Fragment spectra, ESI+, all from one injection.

{"id": "S1", "precursor_mz": 161.1083, "msms": {"144.0810": [999, "C10H10N+ (NH3 lost)"],"143.0733": [709, "C10H9N+•"],"115.0562": 296,"117.0682": 270,"117.0598": 250,"91.0551": [134, "C7H7+ (C3H6N2 lost)"],"145.0861": 120,"116.0612": 110,"128.0507": 102,"142.0654": 82,"143.0476": 73,"155.0587": 72,"118.0730": 53,"127.0560": 35,"89.0438": 32,"103.0559": 31}}
ID: Likely Tryptamine, NCCc1c[nH]c2ccccc12 (C10H12N2, [M+H]+). Likely class: Indoles and derivatives. RT 0.7 min.
Candidates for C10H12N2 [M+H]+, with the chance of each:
  0.83 Tryptamine, NCCc1c[nH]c2ccccc12
  0.17 not listed

{"id": "S2", "precursor_mz": 765.1818, "msms": {"463.1412": 999,"765.1883": [814, "precursor"],"695.9711": 116,"464.1455": 83,"317.0861": 75,"324.0272": 65,"677.9598": 60,"721.9521": 59,"739.9716": 56,"185.1153": [48, "C8H18NaO3+"],"255.0555": 43,"291.0371": [43, "C10H11O10+"],"580.6231": 42}}
ID: Likely quercetin 3-(2G-xylosylrutinoside), CC1OC(OCC2OC(Oc3c(-c4ccc(O)c(O)c4)oc4cc(O)cc(O)c4c3=O)C(OC3OCC(O)C(O)C3O)C(O)C2O)C(O)C(O)C1O or a close isomer (C32H38O20, [M+Na]+). Likely class: Flavonoids. RT 0.7 min.
Candidates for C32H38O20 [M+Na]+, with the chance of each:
  0.06 quercetin 3-(2G-xylosylrutinoside), CC1OC(OCC2OC(Oc3c(-c4ccc(O)c(O)c4)oc4cc(O)cc(O)c4c3=O)C(OC3OCC(O)C(O)C3O)C(O)C2O)C(O)C(O)C1O
  0.05 CC1OC(OCC2OC(Oc3c(-c4ccc(O)c(O)c4)oc4cc(O)cc(O)c4c3=O)C(OC3OCC(O)(CO)C3O)C(O)C2O)C(O)C(O)C1O
  0.04 Helicianeoide B, CC1OC(Oc2c(-c3ccc(O)c(O)c3)oc3cc(O)cc(O)c3c2=O)C(OC2OC(COC3OCC(O)C(O)C3O)C(O)C(O)C2O)C(O)C1O
  0.85 not listed

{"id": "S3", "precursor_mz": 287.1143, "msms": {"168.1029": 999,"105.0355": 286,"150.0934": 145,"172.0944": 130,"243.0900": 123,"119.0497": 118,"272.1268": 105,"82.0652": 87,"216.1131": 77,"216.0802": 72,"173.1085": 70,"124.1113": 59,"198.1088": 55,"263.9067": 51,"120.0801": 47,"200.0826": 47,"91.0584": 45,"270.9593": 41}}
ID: Tentative composition C14H15N4O3+. A better scan would help confirm this. RT 0.9 min.

{"id": "S4", "precursor_mz": 594.4044, "msms": {"576.3893": [999, "C33H54NO7+ (H2O lost)"],"255.2094": 542,"577.3923": 311,"435.2827": 254,"149.0968": [117, "C10H13O+"],"594.4036": [113, "precursor"],"256.2090": [105, "C18H26N+"],"161.1302": 103,"436.2756": 99,"578.3745": [99, "C32H52NO8+ (CH4 lost)"],"145.0569": 89,"131.0906": 83,"147.1173": [77, "C11H15+"],"135.1196": 67,"121.1008": [62, "C9H13+"],"578.4169": 59,"256.1808": 55,"127.0411": 54}}
ID: Tentative composition C33H56NO8+. A better scan would help confirm this. RT 1.3 min.

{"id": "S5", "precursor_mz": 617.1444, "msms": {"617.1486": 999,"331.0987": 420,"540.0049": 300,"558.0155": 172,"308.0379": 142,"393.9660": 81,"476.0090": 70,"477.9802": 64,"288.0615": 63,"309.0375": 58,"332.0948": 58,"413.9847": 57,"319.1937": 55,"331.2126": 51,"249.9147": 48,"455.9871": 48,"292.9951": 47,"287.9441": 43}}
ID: [M+Na]+ of C27H30O15; a weak lead is kaempferol-3-O-rutinoside, CC1OC(OCC2OC(Oc3c(-c4ccc(O)cc4)oc4cc(O)cc(O)c4c3=O)C(O)C(O)C2O)C(O)C(O)C1O or something close to it. RT 1.4 min.

{"id": "S6", "precursor_mz": 400.1693, "msms": {"221.1080": [999, "C15H13N2+ (C6H13NO3S lost)"],"115.9587": 429,"133.9690": 426,"247.1249": [261, "C17H15N2+ (C4H11NO3S lost)"],"222.1086": 162,"247.9325": 154,"373.9628": 142,"352.2047": [115, "C21H26N3O2+ (OS lost)"],"246.9167": 110,"243.9330": 101,"168.0014": 99,"151.9790": 98,"288.9335": 90,"311.9477": 88,"125.9957": 85,"375.9620": 85,"393.9741": 81,"397.9737": 79}}
ID: Likely Quetiapine Sulfoxide, [O-][S+]1c2ccccc2N=C(N2CCN(CCOCCO)CC2)c2ccccc21 or a close isomer (C21H25N3O3S, [M+H]+). Likely class: Benzothiazepines. RT 1.5 min.
Candidates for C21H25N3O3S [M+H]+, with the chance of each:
  0.43 Quetiapine Sulfoxide, [O-][S+]1c2ccccc2N=C(N2CCN(CCOCCO)CC2)c2ccccc21
  0.07 [O-][N+]1(CCOCCO)CCN(C2=Nc3ccccc3Sc3ccccc32)CC1
  0.50 not listed

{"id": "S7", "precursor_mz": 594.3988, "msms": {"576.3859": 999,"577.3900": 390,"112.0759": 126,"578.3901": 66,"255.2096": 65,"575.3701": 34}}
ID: The ion is C33H56NO8+. A better scan would help confirm this. RT 1.7 min.

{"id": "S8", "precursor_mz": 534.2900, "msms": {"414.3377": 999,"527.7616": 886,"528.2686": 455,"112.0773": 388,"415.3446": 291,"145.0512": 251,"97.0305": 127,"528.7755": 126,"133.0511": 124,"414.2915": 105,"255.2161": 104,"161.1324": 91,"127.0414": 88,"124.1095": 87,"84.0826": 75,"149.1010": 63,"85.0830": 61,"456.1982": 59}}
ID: Tentative composition C25H44NO11+. Much of the strong signal is not assigned to this ion. RT 1.7 min.

{"id": "S9", "precursor_mz": 1050.5464, "msms": {"1032.5426": [999, "C50H82NO21+ (H2O lost)"],"1033.5464": 421,"1034.5494": 170,"1030.5278": 44,"1033.4572": 42,"1031.5397": 39,"1035.5490": 36,"1032.4369": 35,"622.0259": 34,"430.3324": 32}}
ID: Likely formula C50H83NO22 ([M+H]+, ion C50H84NO22+). Likely class: Steroids and steroid derivatives. A better scan would help confirm this. RT 1.7 min.
Candidates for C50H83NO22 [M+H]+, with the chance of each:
  0.15 Lycoperoside H, CC1CNC2C(C)C3C(CC4C5CCC6CC(OC7OC(CO)C(OC8OC(CO)C(O)C(OC9OCC(O)C(O)C9O)C8OC8OC(CO)C(O)C(O)C8O)C(O)C7O)CCC6(C)C5CCC43C)OC2(O)C1
  0.12 CC1CNC2(OC3CC4C5CCC6CC(OC7OC(CO)C(OC8OC(CO)C(O)C(OC9OCC(O)C(O)C9O)C8OC8OC(CO)C(O)C(O)C8O)C(O)C7O)CCC6(C)C5CCC4(C)C3C2C)C(O)C1 (in silico)
  0.73 not listed

{"id": "S10", "precursor_mz": 414.1479, "msms": {"221.1087": [999, "C15H13N2+ (C6H11NO4S lost)"],"222.1102": 179,"414.1451": [93, "precursor"],"366.1885": 93,"248.1259": 80,"219.0897": 75,"247.1222": 73,"137.0636": [50, "C5H13O2S+"],"133.0643": 47,"249.1248": [46, "C13H17N2O3+ (C8H7NOS lost)"],"398.2574": 46,"204.0869": 44,"228.0300": 44,"319.1940": 44,"165.0632": 43,"288.1139": [43, "C18H14N3O+ (C3H10O3S lost)"],"221.0370": 41,"145.1021": [41, "C11H13+"]}}
ID: Likely formula C21H23N3O4S ([M+H]+, ion C21H24N3O4S+). RT 1.7 min.

{"id": "S11", "precursor_mz": 388.1855, "msms": {"191.0704": [999, "C11H11O3+ (C9H15N3O2 lost)"],"133.0668": 326,"388.1863": [288, "precursor"],"353.1528": [133, "C20H21N2O4+ (H2O + NH3 lost)"],"112.0862": [98, "C5H10N3+"],"163.0700": 86,"371.1583": 77,"151.0414": 62,"173.0579": 60,"192.0728": 59,"233.0972": [59, "C17H13O+ (C3H13N3O4 lost)"],"250.1221": [54, "C17H16NO+ (C3H10N2O4 lost)"],"163.0424": 53,"179.0676": [52, "C5H11N2O5+"],"149.0603": [51, "C9H9O2+"],"370.1695": 51,"372.1666": 51,"172.9762": 48}}
ID: Likely formula C20H25N3O5 ([M+H]+, ion C20H26N3O5+). RT 1.8 min.

{"id": "S12", "precursor_mz": 652.4026, "msms": {"592.3870": [999, "C33H54NO8+ (C2H4O2 lost)"],"652.4038": [513, "precursor"],"255.2103": [370, "C19H27+"],"593.3911": 301,"574.3712": [295, "C30H54O10+•"],"545.3442": 229,"435.2731": [173, "C25H39O6+"],"273.2273": 129,"256.2159": 122,"165.0892": 120,"634.4052": 119,"164.1090": [104, "C10H14NO+"],"594.3840": 95,"575.3765": 90,"175.1480": [79, "C13H19+"],"161.1354": 69,"576.3819": 62,"622.0238": 54}}
ID: Likely formula C35H57NO10 ([M+H]+, ion C35H58NO10+). RT 2.2 min.
Candidates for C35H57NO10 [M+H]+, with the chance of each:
  0.21 CC(=O)OC1CC(CO)CNC12OC1CC3C4CCC5CC(OC6OC(CO)C(O)C(O)C6O)CCC5(C)C4CCC3(C)C1C2C (in silico)
  0.79 not listed

{"id": "S13", "precursor_mz": 576.3877, "msms": {"576.3887": [999, "precursor"],"253.1946": [292, "C19H25+"],"558.3824": [167, "C33H52NO6+ (H2O lost)"],"157.1049": 98,"339.2246": 93,"114.0933": 84,"109.1022": [78, "C8H13+"],"171.1191": 71,"271.2010": 67,"211.1518": 64,"378.3065": 63,"357.2340": [60, "C22H31NO3+•"],"159.1297": 58,"559.3835": 56,"331.2070": 52,"250.9425": 49}}
ID: Likely formula C33H53NO7 ([M+H]+, ion C33H54NO7+). Likely class: Steroids and steroid derivatives. RT 2.2 min.
Candidates, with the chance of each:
  0.39 3beta-{O-glucopyranosyloxy}-22alphaN-spirosol-5-ene, CC1CCC2(NC1)OC1CC3C4CC=C5CC(OC6OC(CO)C(O)C(O)C6O)CCC5(C)C4CCC3(C)C1C2C as [M+H]+
  0.06 CC1CCC2(OC1)OC1CC3C4CC=C5CC(OC6OC7COC(C7O)C6O)CCC5(C)C4CCC3(C)C1C2C as [M+NH4]+
  0.55 not listed

{"id": "S14", "precursor_mz": 578.4043, "msms": {"578.4039": [999, "precursor"],"255.2114": [210, "C19H27+"],"560.3956": [81, "C33H54NO6+ (H2O lost)"],"161.1341": [77, "C12H17+"],"256.2166": 56,"561.3978": 43,"435.2729": [37, "C25H39O6+ (C8H17NO lost)"],"147.1170": [34, "C11H15+"],"576.3912": 27,"562.3815": 16,"114.0910": [16, "C6H12NO+"],"126.1280": [14, "C8H16N+"],"416.3567": [12, "C27H46NO2+ (C6H10O5 lost)"],"124.1152": 12,"393.2141": 12,"145.0999": 12,"173.1336": [11, "C13H17+"],"436.2751": 11}}
ID: [M+H]+ of C33H55NO7; a weak lead is CC1CCC2(NC1)OC1CC3C4CCC5CC(OC6OC(CO)C(O)C(O)C6O)CCC5(C)C4CCC3(C)C1C2C or something close to it. Likely class: Steroids and steroid derivatives. RT 2.3 min.
Candidates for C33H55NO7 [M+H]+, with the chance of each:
  0.70 CC1CCC2(NC1)OC1CC3C4CCC5CC(OC6OC(CO)C(O)C(O)C6O)CCC5(C)C4CCC3(C)C1C2C
  0.30 not listed

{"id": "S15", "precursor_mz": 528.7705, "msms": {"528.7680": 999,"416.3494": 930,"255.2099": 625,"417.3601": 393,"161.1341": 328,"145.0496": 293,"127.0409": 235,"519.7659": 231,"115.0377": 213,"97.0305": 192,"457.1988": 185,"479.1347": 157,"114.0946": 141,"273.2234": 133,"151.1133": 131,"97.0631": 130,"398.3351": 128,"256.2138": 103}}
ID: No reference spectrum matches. No confident formula. Small ions: 161.1341 C12H17+, 151.1133 C10H15O+. RT 2.3 min.

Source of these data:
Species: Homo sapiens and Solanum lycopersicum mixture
Acquired on: maXis
Material: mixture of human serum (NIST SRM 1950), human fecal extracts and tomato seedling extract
Extract: 70/30 methanol/water, SPE Oasis HLB
Serum percent: 25
Data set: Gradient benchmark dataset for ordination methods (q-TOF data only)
